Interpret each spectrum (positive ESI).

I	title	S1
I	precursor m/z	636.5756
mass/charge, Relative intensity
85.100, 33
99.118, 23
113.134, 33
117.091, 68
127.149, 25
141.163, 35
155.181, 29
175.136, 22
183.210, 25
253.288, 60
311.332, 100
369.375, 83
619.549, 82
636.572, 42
Precursor loses NH3 to 619.549. By mass alone: 117.091 C6H13O2+. Elutes at 18.7 min.

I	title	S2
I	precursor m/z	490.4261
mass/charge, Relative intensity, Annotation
149.096, 2, 
165.091, 4, C10H13O2+
195.101, 4, 
207.102, 71, C12H15O3+
208.104, 4, 
473.399, 100, C31H53O3+
474.401, 23, 
490.424, 4, C31H56NO3+ precursor
[M+NH4]+ of C31H52O3; probably alpha-TOCHOPHERYL ACETATE, CC(=O)Oc1c(C)c(C)c2c(c1C)CCC(C)(CCCC(C)CCCC(C)CCCC(C)C)O2 or a near isomer. Class: Prenol lipids. Elutes at 18.7 min.
Ranked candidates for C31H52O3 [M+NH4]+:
alpha-TOCHOPHERYL ACETATE, CC(=O)Oc1c(C)c(C)c2c(c1C)CCC(C)(CCCC(C)CCCC(C)CCCC(C)C)O2: 0.77
other: 0.23

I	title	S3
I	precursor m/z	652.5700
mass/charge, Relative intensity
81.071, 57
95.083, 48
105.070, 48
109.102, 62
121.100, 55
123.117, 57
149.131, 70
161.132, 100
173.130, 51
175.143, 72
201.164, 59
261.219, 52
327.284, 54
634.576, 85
By mass alone: 105.070 C8H9+. Elutes at 18.7 min.

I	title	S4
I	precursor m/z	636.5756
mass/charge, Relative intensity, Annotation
85.102, 46, C6H13+
99.116, 32, C7H15+
113.132, 30, C8H17+
117.091, 68, C6H13O2+
127.146, 27, 
141.164, 29, C10H21+
155.180, 32, 
169.195, 34, C12H25+
183.211, 26, C13H27+
253.289, 80, C18H37+
311.330, 94, C21H43O+
369.373, 100, 
619.550, 89, C36H75O7+
636.579, 52, C36H78NO7+ precursor
C36H78NO7+; most likely C36H74O7 as [M+NH4]+. No structure assigned. Class: Organooxygen compounds. Elutes at 18.7 min.
Ranked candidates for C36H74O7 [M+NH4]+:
CCCCCCCCCCCCCCCCCCOCC(C)OCC(C)OCC(C)OCC(C)OCC(C)OCC(C)O (in silico): 0.21
other: 0.79

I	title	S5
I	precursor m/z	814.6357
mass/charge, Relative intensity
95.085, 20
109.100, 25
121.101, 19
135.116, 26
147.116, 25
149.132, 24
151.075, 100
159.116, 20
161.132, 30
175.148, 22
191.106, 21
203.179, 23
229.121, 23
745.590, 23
By mass alone: 159.116 C12H15+, 147.116 C11H15+, 95.085 C7H11+. Elutes at 18.7 min.

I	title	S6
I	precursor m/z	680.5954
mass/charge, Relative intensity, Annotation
81.070, 63, C6H9+
95.085, 91, C7H11+
107.084, 73, C8H11+
109.100, 100, C8H13+
121.100, 69, 
123.117, 73, 
135.116, 76, 
137.132, 46, C10H17+
147.117, 64, C11H15+
149.133, 85, 
161.132, 74, 
163.147, 73, C12H19+
189.163, 56, C14H21+
203.179, 57, C15H23+
C45H78NO3+; most likely C45H74O3 as [M+NH4]+. No structure assigned. Elutes at 18.7 min.

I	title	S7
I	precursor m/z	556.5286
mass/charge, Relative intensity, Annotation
97.099, 5, 
99.080, 53, C6H11O+
125.130, 4, 
127.111, 10, C8H15O+
141.090, 27, 
155.142, 27, C10H19O+
159.101, 100, C8H15O3+
160.104, 5, 
187.131, 11, 
197.151, 11, 
215.163, 22, 
399.416, 5, 
521.488, 36, 
522.487, 7, C33H64NO3+
Best ion formula, uncertain: C34H70NO4+. Elutes at 18.7 min.

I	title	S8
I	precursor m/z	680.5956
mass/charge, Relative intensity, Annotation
81.070, 100, C6H9+
95.086, 85, C7H11+
107.084, 51, 
109.100, 66, C8H13+
121.101, 87, 
133.099, 51, 
135.117, 87, 
137.132, 67, C10H17+
147.115, 66, 
149.132, 92, 
159.116, 51, C12H15+
161.132, 95, 
163.150, 57, 
173.130, 51, 
C45H78NO3+; most likely C45H74O3 as [M+NH4]+. No structure assigned. Elutes at 18.8 min.

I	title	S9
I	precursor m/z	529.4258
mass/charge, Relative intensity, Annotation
97.101, 2, 
137.059, 5, C8H9O2+
145.028, 6, C9H5O2+
177.054, 100, C10H9O3+
178.058, 6, 
195.065, 87, C10H11O4+
196.069, 5, 
410.384, 2, 
529.422, 21, C34H57O4+ precursor
Best ion formula, uncertain: C34H57O4+. A better scan would help confirm this. Elutes at 18.9 min.

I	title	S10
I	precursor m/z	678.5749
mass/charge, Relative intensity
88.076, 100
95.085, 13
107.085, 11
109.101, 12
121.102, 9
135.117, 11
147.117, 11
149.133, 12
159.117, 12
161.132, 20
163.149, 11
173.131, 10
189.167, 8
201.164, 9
By mass alone: 147.117 C11H15+, 109.101 C8H13+, 107.085 C8H11+, 95.085 C7H11+. Elutes at 18.9 min.

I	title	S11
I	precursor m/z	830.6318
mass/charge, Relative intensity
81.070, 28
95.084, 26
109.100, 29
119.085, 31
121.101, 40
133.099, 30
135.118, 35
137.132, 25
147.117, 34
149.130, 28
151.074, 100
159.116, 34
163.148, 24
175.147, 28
By mass alone: 163.148 C12H19+, 159.116 C12H15+, 147.117 C11H15+, 137.132 C10H17+, 119.085 C9H11+, 109.100 C8H13+, 81.070 C6H9+. Elutes at 18.9 min.

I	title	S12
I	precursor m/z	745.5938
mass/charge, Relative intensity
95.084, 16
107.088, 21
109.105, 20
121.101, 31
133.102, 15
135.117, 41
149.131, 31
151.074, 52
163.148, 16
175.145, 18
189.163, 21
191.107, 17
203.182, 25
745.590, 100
By mass alone: 163.148 C12H19+. Elutes at 18.9 min.

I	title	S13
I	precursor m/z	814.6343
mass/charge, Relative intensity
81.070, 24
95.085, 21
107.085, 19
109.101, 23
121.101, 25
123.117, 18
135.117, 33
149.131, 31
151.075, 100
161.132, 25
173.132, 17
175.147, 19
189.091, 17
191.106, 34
By mass alone: 173.132 C13H17+, 109.101 C8H13+, 95.085 C7H11+, 81.070 C6H9+. Elutes at 19.0 min.

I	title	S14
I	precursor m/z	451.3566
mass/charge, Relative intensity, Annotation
185.096, 6, C13H13O+
187.075, 26, C12H11O2+
188.080, 3, 
197.096, 2, C14H13O+
199.073, 2, 
211.111, 2, C15H15O+
213.091, 2, C14H13O2+
223.111, 2, C16H15O+
225.126, 2, C16H17O+
227.106, 4, C15H15O2+
241.121, 4, C16H17O2+
255.136, 2, 
433.345, 3, C31H45O+
451.356, 100, C31H47O2+ precursor
[M+H]+ of C31H46O2; a weak lead is Phylloquinone, CC(=CCC1=C(C)C(=O)c2ccccc2C1=O)CCCC(C)CCCC(C)CCCC(C)C or something close to it. Class: Prenol lipids. Elutes at 19.0 min.
Ranked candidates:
Phylloquinone, CC(=CCC1=C(C)C(=O)c2ccccc2C1=O)CCCC(C)CCCC(C)CCCC(C)C as [M+H]+: 0.23
Cc1c2c(c3ccccc3c1O)OC(C)(CCCC(C)CCCC(C)CCCC(C)C)C=C2 as [M+H]+: 0.12
2-Hydroxy-vitamin K, CC(=CCC1C(=O)c2ccccc2C(=O)C1(C)O)CCCC(C)CCCC(C)CCCC(C)C as [M+H-H2O]+: 0.04
3-hydroxy-2-methyl-3-phytyl-2,3-dihydro-1,4-naphthoquinone, CC(=CCC1(O)C(=O)c2ccccc2C(=O)C1C)CCCC(C)CCCC(C)CCCC(C)C as [M+H-H2O]+: 0.03
other: 0.58

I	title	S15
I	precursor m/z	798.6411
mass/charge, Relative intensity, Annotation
107.084, 19, 
109.100, 21, C8H13+
121.100, 20, 
135.116, 31, 
147.117, 27, C11H15+
149.132, 27, 
151.075, 100, C9H11O2+
159.116, 18, C12H15+
161.131, 25, 
163.147, 20, 
175.146, 22, 
191.105, 26, 
203.179, 23, C15H23+
745.590, 46, C53H77O2+
Best ion formula, uncertain: C53H84NO4+. Elutes at 19.0 min.

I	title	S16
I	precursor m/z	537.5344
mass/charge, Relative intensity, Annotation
281.296, 38, C18H37N2+
282.279, 38, C18H36NO+
283.281, 4, 
299.305, 63, C18H39N2O+
300.305, 6, 
519.524, 2, 
537.532, 100, C34H69N2O2+ precursor
[M+H]+ of C34H68N2O2; a weak lead is N-[2-(hexadecanoylamino)ethyl]hexadecanamide, CCCCCCCCCCCCCCCC(=O)NCCNC(=O)CCCCCCCCCCCCCCC or something close to it. Class: Fatty Acyls. Elutes at 19.0 min.
Ranked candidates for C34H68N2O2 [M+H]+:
N-[2-(hexadecanoylamino)ethyl]hexadecanamide, CCCCCCCCCCCCCCCC(=O)NCCNC(=O)CCCCCCCCCCCCCCC: 0.66
other: 0.34

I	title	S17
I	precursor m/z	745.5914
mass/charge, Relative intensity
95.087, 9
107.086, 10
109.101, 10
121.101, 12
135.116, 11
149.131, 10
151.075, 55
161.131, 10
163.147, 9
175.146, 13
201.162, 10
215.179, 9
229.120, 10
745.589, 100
By mass alone: 109.101 C8H13+, 107.086 C8H11+. Elutes at 19.1 min.

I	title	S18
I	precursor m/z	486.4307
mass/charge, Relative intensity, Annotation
95.085, 8, C7H11+
97.100, 8, 
111.116, 9, C8H15+
137.131, 9, 
163.149, 6, 
177.162, 10, 
191.178, 19, 
219.212, 8, 
409.381, 100, C30H49+
410.384, 20, 
450.470, 32, 
451.479, 16, 
469.403, 9, C32H53O2+
469.449, 9, 
Best ion formula, uncertain: C32H56NO2+. This ion alone may not settle the call. Elutes at 19.1 min.

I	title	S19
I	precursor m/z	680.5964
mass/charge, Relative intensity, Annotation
81.070, 75, C6H9+
95.085, 86, C7H11+
109.101, 87, C8H13+
117.091, 100, C6H13O2+
121.101, 70, 
123.116, 52, 
135.116, 61, 
137.132, 74, C10H17+
147.117, 69, C11H15+
149.131, 85, 
161.130, 72, 
163.148, 49, C12H19+
175.136, 96, C12H17N+•
233.175, 80, 
Best ion formula, uncertain: C45H78NO3+. A better scan would help confirm this. Elutes at 19.1 min.

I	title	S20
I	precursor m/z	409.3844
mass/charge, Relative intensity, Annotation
95.085, 19, C7H11+
109.100, 24, C8H13+
121.102, 14, 
123.115, 13, 
135.118, 14, 
137.133, 52, C10H17+
149.131, 24, 
189.169, 14, 
191.178, 25, C14H23+
203.183, 11, 
217.193, 18, 
219.211, 14, C16H27+
231.219, 10, 
409.380, 100, C30H49+ precursor
Best ion formula, uncertain: C30H49+. A better scan would help confirm this. Elutes at 19.1 min.

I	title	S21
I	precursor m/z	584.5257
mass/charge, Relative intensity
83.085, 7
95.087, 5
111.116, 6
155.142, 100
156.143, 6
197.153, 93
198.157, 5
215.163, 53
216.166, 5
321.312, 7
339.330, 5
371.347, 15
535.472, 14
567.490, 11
Tentative formulas, best first: C35H70NO5+ (64% of fragment height). Top candidate: [M+NH4]+ of C35H66O5. Assuming C35H70NO5+: assigned ions: 535.472 C34H63O4+, 215.163 C12H23O3+, 197.153 C12H21O2+, 155.142 C10H19O+, 111.116 C8H15+, 83.085 C6H11+. Elutes at 19.1 min.

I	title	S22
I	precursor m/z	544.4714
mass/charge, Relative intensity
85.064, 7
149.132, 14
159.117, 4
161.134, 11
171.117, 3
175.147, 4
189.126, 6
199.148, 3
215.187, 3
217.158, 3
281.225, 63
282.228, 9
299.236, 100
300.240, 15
Tentative formulas, best first: C35H62NO3+ (74% of fragment height). Top candidate: [M+H]+ of C35H61NO3. Assuming C35H62NO3+: peaks explained: 299.236 C21H31O+, 281.225 C21H29+, 189.126 C13H17O+, 85.064 C5H9O+. Elutes at 19.1 min.

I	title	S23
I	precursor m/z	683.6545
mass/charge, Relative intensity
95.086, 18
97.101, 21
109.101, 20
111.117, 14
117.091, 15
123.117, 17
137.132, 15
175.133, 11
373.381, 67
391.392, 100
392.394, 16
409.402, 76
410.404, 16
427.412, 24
Best ion formula, uncertain: C46H84NO2+. What was isolated is the M+1 isotope of that ion. Elutes at 19.2 min.

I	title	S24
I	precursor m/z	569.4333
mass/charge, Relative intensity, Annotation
95.085, 13, C7H11+
107.085, 17, C8H11+
119.085, 22, C9H11+
121.101, 25, 
135.117, 13, 
145.101, 14, C11H13+
147.116, 14, C11H15+
157.100, 14, C12H13+
165.127, 100, C11H17O+
177.163, 21, C13H21+
203.179, 17, C15H23+
388.311, 64, C29H40+•
389.316, 17, 
569.432, 56, C40H57O2+ precursor
C40H57O2+; most likely C40H56O2 as [M+H]+. No structure assigned. Class: Prenol lipids. Elutes at 19.2 min.
Ranked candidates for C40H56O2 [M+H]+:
Zeaxanthin, CC(C=CC=C(C)C=CC1=C(C)CC(O)CC1(C)C)=CC=CC=C(C)C=CC=C(C)C=CC1=C(C)CC(O)CC1(C)C: 0.26
Cryptoflavin, CC(C=CC=C(C)C=CC1=C(C)CC(O)CC1(C)C)=CC=CC=C(C)C=CC=C(C)C1C=C2C(C)(C)CCCC2(C)O1: 0.07
CC(C=CC1=C(C)CCCC1(C)C)=CC=CC(C)=CCOC(=O)C=C(C)C=CC=C(C)C=CC1=C(C)CCCC1(C)C: 0.05
CC(C=CC=C(C)C=CC1=C(C)C(=O)C(O)CC1(C)C)=CC=CC=C(C)C=CC=C(C)CCC1=C(C)CCCC1(C)C: 0.04
5,8-Epoxy-5,8-dihydro-beta,beta-caroten-3-ol, CC(C=CC=C(C)C=CC1=C(C)CCCC1(C)C)=CC=CC=C(C)C=CC=C(C)C1C=C2C(C)(C)CC(O)CC2(C)O1: 0.04
other: 0.54

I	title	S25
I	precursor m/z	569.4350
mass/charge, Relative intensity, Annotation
95.085, 13, C7H11+
107.085, 13, C8H11+
119.085, 18, C9H11+
121.100, 18, 
145.100, 14, C11H13+
147.116, 12, C11H15+
157.100, 13, C12H13+
165.127, 100, C11H17O+
177.163, 19, C13H21+
203.178, 17, C15H23+
388.311, 72, C29H40+•
389.316, 19, 
552.429, 14, 
569.432, 64, C40H57O2+ precursor
C40H57O2+; most likely C40H56O2 as [M+H]+. No structure assigned. Class: Prenol lipids. Elutes at 19.2 min.
Ranked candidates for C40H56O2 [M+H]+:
Zeaxanthin, CC(C=CC=C(C)C=CC1=C(C)CC(O)CC1(C)C)=CC=CC=C(C)C=CC=C(C)C=CC1=C(C)CC(O)CC1(C)C: 0.26
Cryptoflavin, CC(C=CC=C(C)C=CC1=C(C)CC(O)CC1(C)C)=CC=CC=C(C)C=CC=C(C)C1C=C2C(C)(C)CCCC2(C)O1: 0.07
CC(C=CC1=C(C)CCCC1(C)C)=CC=CC(C)=CCOC(=O)C=C(C)C=CC=C(C)C=CC1=C(C)CCCC1(C)C: 0.05
CC(C=CC=C(C)C=CC1=C(C)C(=O)C(O)CC1(C)C)=CC=CC=C(C)C=CC=C(C)CCC1=C(C)CCCC1(C)C: 0.04
5,8-Epoxy-5,8-dihydro-beta,beta-caroten-3-ol, CC(C=CC=C(C)C=CC1=C(C)CCCC1(C)C)=CC=CC=C(C)C=CC=C(C)C1C=C2C(C)(C)CC(O)CC2(C)O1: 0.04
other: 0.54

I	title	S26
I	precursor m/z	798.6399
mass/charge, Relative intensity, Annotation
95.085, 25, C7H11+
109.101, 40, C8H13+
121.102, 25, 
135.118, 39, 
147.116, 27, C11H15+
149.131, 33, 
151.075, 100, C9H11O2+
159.117, 28, C12H15+
161.132, 27, 
163.146, 23, 
175.147, 29, C13H19+
191.105, 47, C12H15O2+
745.588, 43, C53H77O2+
763.597, 35, C53H79O3+
Best ion formula, uncertain: C53H84NO4+. Elutes at 19.3 min.

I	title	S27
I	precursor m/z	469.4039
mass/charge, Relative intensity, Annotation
95.086, 17, C7H11+
109.101, 31, C8H13+
123.117, 13, 
149.132, 12, 
163.147, 18, C12H19+
191.179, 100, C14H23+
192.182, 8, 
203.179, 11, C15H23+
205.195, 34, C15H25+
219.210, 72, C16H27+
220.215, 8, 
409.381, 32, C30H49+
410.385, 7, 
469.402, 28, C32H53O2+ precursor
C32H53O2+; most likely C32H52O2 as [M+H]+. No structure assigned. Class: Prenol lipids. Elutes at 19.3 min.
Ranked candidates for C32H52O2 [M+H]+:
beta-amyrin acetate, CC(=O)OC1CCC2(C)C(CCC3(C)C2CC=C2C4CC(C)(C)CCC4(C)CCC23C)C1(C)C: 0.07
CC(=O)OC1CCC2(C)C(CCC3(C)C2CC=C2C4C(C)C(C)CCC4(C)CCC23C)C1(C)C: 0.07
other: 0.86

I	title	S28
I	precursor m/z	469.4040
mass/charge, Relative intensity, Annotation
95.086, 19, C7H11+
109.101, 30, C8H13+
123.116, 14, 
149.131, 17, 
163.148, 18, C12H19+
191.179, 100, C14H23+
192.183, 9, 
203.179, 11, C15H23+
205.195, 35, C15H25+
219.211, 70, C16H27+
220.214, 9, 
409.381, 38, C30H49+
410.384, 7, 
469.404, 28, C32H53O2+ precursor
C32H53O2+; most likely C32H52O2 as [M+H]+. No structure assigned. Class: Prenol lipids. Elutes at 19.3 min.
Ranked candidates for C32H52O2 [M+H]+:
beta-amyrin acetate, CC(=O)OC1CCC2(C)C(CCC3(C)C2CC=C2C4CC(C)(C)CCC4(C)CCC23C)C1(C)C: 0.07
CC(=O)OC1CCC2(C)C(CCC3(C)C2CC=C2C4C(C)C(C)CCC4(C)CCC23C)C1(C)C: 0.07
other: 0.86

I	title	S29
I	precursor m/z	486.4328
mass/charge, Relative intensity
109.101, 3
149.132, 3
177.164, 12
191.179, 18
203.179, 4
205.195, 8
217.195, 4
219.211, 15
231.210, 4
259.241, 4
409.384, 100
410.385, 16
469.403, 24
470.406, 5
C32H56NO2+; most likely C32H52O2 as [M+NH4]+. No structure assigned. Elutes at 19.3 min.

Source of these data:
Source: Euphorbia hirta
Instrument: Maxis II q-TOF
Study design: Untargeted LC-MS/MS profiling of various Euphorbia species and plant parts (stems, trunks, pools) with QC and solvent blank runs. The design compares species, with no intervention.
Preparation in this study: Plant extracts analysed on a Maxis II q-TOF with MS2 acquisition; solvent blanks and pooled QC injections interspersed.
Dataset: Various plant parts
Repository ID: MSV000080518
